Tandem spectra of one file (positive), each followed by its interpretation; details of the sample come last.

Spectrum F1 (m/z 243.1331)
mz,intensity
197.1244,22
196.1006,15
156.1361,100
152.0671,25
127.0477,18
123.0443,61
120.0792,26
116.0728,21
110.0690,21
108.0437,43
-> No confident formula. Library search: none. Eluted at 0.6 min.

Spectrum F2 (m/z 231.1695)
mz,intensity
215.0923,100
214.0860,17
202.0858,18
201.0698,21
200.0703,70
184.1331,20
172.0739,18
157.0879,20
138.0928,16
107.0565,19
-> No confident formula. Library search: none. Eluted at 0.8 min.

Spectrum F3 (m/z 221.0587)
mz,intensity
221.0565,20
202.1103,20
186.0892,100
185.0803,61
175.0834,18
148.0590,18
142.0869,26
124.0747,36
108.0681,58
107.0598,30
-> Tentative composition C10H10ClN4+. A better scan would help confirm this. Some main peaks are unassigned, so the spectrum may be mixed. Eluted at 0.7 min.

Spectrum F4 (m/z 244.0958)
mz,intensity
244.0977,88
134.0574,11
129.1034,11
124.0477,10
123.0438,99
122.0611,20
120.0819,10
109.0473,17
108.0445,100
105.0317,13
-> Likely formula C12H15NO3 ([M+Na]+, ion C12H15NNaO3+). Estimated probability 0.77. Eluted at 0.8 min.
Assigned peaks: 105.0317 C5H6NaO+ | 108.0445 C6H6NO+ | 120.0819 C8H10N+ | 122.0611 C7H8NO+ | 123.0438 C7H7O2+ | 134.0574 C6H9NNaO+ | 244.0977 C12H15NNaO3+ (precursor)

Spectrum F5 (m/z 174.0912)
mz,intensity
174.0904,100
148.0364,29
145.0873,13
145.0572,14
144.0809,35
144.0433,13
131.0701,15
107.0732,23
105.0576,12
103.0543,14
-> Mass differences fit CH2O to 144.0809. By mass alone: 144.0809 C10H10N+, 103.0543 C8H7+. No confident formula. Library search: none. Eluted at 0.7 min.

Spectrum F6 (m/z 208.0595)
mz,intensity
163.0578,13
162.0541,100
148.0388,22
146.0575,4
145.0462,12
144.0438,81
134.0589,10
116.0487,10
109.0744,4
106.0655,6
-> Mass differences fit CH2O2 to 162.0541, CH2O2 + H2O to 144.0438. By mass alone: 106.0655 C7H8N+. Tentative formulas, best first: C8H11NNaO4+ (65% of fragment height). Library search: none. Eluted at 0.8 min.

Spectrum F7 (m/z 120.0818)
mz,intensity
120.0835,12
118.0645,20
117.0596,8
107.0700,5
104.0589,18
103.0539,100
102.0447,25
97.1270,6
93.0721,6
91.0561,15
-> The ion is C8H10N+. A better scan would help confirm this. Estimated probability 0.90. Eluted at 0.6 min.
Assigned peaks: 103.0539 C8H7+

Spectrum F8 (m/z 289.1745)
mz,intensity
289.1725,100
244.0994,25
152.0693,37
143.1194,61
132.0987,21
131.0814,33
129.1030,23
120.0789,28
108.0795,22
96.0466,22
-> By mass alone: 131.0814 C5H11N2O2+. No confident formula. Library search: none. Eluted at 0.9 min.

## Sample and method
Species: Homo sapiens
Instrument: maXis
Study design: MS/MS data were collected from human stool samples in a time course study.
Method: maXis instrument, MS/MS
Material: stool
Title: Human Stool Study from Human Stool
Keywords: Human, Time Course, Stool
